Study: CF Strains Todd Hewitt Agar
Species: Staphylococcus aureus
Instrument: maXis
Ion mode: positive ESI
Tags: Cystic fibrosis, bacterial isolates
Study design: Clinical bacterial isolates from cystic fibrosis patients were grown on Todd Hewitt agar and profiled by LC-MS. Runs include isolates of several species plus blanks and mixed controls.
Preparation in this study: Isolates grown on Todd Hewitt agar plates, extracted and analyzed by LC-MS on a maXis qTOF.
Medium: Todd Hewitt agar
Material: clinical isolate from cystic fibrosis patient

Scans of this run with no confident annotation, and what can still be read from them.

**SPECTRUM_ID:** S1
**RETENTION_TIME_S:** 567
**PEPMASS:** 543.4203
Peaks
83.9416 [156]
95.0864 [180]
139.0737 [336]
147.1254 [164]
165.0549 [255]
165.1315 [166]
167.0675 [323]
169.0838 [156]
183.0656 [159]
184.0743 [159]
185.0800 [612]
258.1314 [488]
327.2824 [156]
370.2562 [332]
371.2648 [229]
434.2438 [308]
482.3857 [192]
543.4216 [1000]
Fragments with one fitting formula: 95.0864 C7H11+.

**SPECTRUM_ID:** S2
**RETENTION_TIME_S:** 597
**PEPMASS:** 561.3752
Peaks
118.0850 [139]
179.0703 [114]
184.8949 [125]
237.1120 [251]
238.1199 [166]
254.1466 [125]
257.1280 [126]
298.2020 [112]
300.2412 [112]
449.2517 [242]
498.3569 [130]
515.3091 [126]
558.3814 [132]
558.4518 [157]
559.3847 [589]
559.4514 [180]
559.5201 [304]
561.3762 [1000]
Fragments with one fitting formula: 118.0850 C5H12NO2+.

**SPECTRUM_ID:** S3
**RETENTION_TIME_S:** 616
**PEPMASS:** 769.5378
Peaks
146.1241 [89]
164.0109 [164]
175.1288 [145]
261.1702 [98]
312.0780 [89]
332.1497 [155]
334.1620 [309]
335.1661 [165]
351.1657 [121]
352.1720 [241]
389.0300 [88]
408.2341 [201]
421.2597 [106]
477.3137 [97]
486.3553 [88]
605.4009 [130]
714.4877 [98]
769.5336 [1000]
Unknown.
